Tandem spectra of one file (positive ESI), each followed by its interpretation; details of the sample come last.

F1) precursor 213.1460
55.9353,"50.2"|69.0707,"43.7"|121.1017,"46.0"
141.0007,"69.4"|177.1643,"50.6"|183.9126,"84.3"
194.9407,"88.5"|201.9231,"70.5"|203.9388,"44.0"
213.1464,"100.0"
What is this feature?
Unknown. Observed at 275 s.

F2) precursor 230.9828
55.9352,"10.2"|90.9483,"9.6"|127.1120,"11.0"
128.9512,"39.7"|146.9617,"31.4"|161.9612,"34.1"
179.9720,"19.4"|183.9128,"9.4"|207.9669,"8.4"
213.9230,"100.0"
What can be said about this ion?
Reads as inorganic or metal-containing ion. (p = 0.80). Observed at 275 s.

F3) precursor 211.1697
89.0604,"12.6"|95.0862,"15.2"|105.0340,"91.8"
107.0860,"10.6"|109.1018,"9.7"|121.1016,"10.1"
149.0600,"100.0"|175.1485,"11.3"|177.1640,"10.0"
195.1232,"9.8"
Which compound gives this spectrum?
Likely formula C13H22O2 ([M+H]+, ion C13H23O2+). Observed at 275 s.

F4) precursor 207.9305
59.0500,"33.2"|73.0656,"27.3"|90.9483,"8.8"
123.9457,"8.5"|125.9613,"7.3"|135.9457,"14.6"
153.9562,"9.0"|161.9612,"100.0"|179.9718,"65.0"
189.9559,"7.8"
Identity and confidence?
Reads as inorganic or metal-containing ion. (p = 0.80). Observed at 276 s.

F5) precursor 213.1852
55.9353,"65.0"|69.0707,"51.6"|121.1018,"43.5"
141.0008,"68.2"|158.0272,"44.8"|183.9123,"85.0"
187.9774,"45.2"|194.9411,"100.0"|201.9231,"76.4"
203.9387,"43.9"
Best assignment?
Likely formula C13H24O2 ([M+H]+, ion C13H25O2+). Some main peaks are unassigned, so the spectrum may be mixed. Observed at 276 s.

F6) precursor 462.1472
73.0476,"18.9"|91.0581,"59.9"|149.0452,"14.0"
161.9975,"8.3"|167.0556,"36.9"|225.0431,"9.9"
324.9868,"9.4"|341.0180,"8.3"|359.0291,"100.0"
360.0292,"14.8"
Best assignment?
Reads as siloxane background ion. (p = 0.95). Observed at 277 s.

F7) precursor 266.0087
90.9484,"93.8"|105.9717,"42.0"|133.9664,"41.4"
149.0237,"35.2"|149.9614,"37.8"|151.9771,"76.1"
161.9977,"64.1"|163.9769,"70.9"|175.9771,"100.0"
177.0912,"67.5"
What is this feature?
Reads as inorganic or metal-containing ion. (p = 0.80). Observed at 277 s.

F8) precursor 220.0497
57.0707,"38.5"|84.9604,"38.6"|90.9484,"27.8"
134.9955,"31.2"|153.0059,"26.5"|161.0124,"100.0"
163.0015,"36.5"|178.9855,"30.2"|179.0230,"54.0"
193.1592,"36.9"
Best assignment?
Probably not a sample metabolite as such: calcium adduct ion, CaC7H13N2O2Na+. (p = 0.53). Observed at 277 s.

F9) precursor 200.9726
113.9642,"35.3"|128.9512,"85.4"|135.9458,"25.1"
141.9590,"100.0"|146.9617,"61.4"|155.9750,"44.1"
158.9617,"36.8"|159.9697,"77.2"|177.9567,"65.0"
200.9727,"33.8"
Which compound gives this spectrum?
Probably not a sample metabolite as such: iron adduct ion, FeC5H7NO4+. (p = 0.95). Observed at 277 s.

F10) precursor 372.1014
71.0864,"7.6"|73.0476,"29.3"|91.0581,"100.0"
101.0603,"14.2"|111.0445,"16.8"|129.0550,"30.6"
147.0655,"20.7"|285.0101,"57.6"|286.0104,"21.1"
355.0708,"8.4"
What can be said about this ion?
Reads as metal adduct ion. (p = 0.96). Observed at 278 s.

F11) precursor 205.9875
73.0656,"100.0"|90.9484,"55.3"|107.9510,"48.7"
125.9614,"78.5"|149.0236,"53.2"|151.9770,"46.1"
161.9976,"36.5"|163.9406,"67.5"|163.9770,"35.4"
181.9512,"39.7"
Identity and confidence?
Reads as inorganic or metal-containing ion. (p = 0.80). Observed at 278 s.

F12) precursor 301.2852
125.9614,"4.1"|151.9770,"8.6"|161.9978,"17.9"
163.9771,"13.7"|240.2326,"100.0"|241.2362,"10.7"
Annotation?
Tentative formulas, best first: C17H37N2O2+ 0.22. Observed at 278 s.

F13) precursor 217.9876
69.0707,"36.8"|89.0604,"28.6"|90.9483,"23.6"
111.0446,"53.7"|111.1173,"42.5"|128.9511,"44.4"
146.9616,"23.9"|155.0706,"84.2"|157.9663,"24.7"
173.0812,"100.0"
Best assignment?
Mass differences fit C2H4O2 to 157.9663. Observed at 278 s.

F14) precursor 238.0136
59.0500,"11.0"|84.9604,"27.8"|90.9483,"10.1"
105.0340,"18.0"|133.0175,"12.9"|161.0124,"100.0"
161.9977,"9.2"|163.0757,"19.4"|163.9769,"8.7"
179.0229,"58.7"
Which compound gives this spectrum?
Probably not a sample metabolite as such: calcium adduct ion, CaC8H7N4ONa+. (p = 0.55). Observed at 279 s.

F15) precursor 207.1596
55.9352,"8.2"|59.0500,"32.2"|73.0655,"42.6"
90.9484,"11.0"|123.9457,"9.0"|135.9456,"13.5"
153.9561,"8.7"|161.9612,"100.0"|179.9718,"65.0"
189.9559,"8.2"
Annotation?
Likely formula C10H22O4 ([M+H]+, ion C10H23O4+). Some main peaks are unassigned, so the spectrum may be mixed. Observed at 279 s.

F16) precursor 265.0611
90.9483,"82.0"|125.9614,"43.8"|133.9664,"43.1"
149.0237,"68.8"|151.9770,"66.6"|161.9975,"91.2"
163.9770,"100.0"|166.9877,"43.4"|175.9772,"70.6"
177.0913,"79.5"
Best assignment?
Probably not a sample metabolite as such: iron adduct ion, FeC8H19NO5+. (p = 0.87). Observed at 279 s.

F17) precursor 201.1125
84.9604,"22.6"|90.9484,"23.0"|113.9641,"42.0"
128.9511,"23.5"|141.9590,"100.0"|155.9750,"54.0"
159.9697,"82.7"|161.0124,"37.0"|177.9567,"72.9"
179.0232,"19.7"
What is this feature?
Best ion formula, uncertain: C10H17O4+. Some main peaks are unassigned, so the spectrum may be mixed. Observed at 279 s.

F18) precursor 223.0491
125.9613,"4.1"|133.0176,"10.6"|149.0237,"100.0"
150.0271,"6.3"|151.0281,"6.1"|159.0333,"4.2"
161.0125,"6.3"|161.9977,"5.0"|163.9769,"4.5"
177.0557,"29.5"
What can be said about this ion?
Probably not a sample metabolite as such: calcium adduct ion, CaC7H14NO3Na+. (p = 0.59). Observed at 280 s.

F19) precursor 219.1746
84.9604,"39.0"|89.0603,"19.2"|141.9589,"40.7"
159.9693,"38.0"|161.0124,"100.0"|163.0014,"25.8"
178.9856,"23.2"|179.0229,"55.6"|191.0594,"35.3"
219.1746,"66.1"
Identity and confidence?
Best ion formula, uncertain: C15H23O+. This spectrum alone may not be enough to confirm it. Some main peaks are unassigned, so the spectrum may be mixed. Observed at 280 s.

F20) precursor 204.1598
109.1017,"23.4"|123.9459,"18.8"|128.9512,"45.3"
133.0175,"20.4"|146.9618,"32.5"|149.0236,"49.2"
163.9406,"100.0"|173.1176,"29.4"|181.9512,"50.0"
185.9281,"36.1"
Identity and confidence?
Likely formula C10H18O3 ([M+NH4]+, ion C10H22NO3+). Some main peaks are unassigned, so the spectrum may be mixed. Observed at 280 s.

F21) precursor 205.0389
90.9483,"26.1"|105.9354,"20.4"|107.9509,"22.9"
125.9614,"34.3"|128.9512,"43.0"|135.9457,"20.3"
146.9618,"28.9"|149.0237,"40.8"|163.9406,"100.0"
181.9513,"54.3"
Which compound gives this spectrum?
Reads as inorganic or metal-containing ion. (p = 0.80). Observed at 280 s.

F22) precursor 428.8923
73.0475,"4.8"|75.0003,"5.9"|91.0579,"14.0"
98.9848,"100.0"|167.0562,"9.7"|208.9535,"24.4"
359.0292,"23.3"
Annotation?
[M+H]+ of C9H15Cl6O4P; best candidate, uncertain: Tris(1,3-dichloro-2-propyl) phosphate, O=P(OC(CCl)CCl)(OC(CCl)CCl)OC(CCl)CCl. Observed at 281 s.

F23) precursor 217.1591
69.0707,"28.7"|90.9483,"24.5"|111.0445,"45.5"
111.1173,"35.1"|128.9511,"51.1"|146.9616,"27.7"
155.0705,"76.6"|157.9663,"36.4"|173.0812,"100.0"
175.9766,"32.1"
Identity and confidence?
Best ion formula, uncertain: C15H21O+. Some main peaks are unassigned, so the spectrum may be mixed. Observed at 281 s.

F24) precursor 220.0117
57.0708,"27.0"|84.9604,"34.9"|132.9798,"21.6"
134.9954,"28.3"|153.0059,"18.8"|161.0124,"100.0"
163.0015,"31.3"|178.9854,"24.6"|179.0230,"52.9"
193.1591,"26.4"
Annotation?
Probably not a sample metabolite as such: calcium adduct ion, CaC3H8N4O5+. (p = 0.59). Observed at 281 s.

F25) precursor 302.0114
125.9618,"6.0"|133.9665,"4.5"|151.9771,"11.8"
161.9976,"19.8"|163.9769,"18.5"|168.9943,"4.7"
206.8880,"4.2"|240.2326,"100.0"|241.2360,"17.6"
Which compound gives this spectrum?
Probably not a sample metabolite as such: iron adduct ion, FeC13H12NO4+. (p = 0.62). Observed at 281 s.

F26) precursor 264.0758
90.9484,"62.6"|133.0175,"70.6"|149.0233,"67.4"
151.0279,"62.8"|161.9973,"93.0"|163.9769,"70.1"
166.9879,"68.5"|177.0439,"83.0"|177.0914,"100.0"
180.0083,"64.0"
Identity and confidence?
No annotation. Observed at 282 s.

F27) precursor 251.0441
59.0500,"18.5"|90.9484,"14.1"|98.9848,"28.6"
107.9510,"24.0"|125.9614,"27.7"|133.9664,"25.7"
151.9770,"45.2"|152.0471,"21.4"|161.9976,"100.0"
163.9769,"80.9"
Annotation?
Reads as inorganic or metal-containing ion. (p = 0.80). Observed at 282 s.

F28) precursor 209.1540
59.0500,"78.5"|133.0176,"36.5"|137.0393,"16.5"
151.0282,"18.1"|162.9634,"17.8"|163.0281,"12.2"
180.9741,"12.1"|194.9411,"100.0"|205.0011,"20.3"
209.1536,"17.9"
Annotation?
Likely formula C13H20O2 ([M+H]+, ion C13H21O2+). Some main peaks are unassigned, so the spectrum may be mixed. Observed at 282 s.

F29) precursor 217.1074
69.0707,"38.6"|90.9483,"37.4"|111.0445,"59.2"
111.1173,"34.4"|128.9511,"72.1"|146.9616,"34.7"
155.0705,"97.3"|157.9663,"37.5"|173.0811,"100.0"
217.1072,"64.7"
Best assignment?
Best ion formula, uncertain: C10H17O5+. (p = 0.79). Observed at 283 s.
Fragment ions: m/z 217.1072 C10H17O5+ (precursor) | m/z 173.0811 C8H13O4+ | m/z 155.0705 C8H11O3+ | m/z 111.1173 C8H15+ | m/z 111.0445 C6H7O2+ | m/z 69.0707 C5H9+

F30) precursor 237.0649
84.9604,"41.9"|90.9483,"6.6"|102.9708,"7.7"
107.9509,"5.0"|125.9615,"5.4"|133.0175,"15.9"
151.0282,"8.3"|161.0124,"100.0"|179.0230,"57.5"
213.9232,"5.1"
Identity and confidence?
Probably not a sample metabolite as such: calcium adduct ion, CaC7H17O6+. (p = 0.95). Observed at 283 s.

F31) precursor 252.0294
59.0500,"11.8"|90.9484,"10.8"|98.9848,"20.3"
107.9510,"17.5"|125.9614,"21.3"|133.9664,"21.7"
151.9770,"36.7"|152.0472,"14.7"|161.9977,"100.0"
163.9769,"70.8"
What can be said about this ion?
Reads as inorganic or metal-containing ion. (p = 0.80). Observed at 283 s.

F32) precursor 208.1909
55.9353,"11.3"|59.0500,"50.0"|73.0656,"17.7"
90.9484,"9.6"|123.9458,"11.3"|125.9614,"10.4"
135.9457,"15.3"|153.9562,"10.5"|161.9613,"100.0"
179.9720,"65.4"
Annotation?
Likely formula C10H22O3 ([M+NH4]+, ion C10H26NO3+). Some main peaks are unassigned, so the spectrum may be mixed. Observed at 284 s.

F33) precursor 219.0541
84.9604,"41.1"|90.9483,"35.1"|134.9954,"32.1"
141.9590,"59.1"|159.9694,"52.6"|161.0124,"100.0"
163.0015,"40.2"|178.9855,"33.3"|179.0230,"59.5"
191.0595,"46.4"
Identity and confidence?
Reads as metal adduct ion. (p = 0.53). Observed at 284 s.

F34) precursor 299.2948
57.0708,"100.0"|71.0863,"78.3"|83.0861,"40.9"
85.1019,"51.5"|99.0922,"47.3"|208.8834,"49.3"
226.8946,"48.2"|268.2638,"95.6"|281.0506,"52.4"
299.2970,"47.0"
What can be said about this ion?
Small ions: 99.0922 C5H11N2+, 85.1019 C6H13+, 83.0861 C6H11+, 71.0863 C5H11+, 57.0708 C4H9+. Observed at 284 s.

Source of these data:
Source given for the study: environmental samples
Material: fracking fluid
Method: amino acid targeted analysis
Dataset: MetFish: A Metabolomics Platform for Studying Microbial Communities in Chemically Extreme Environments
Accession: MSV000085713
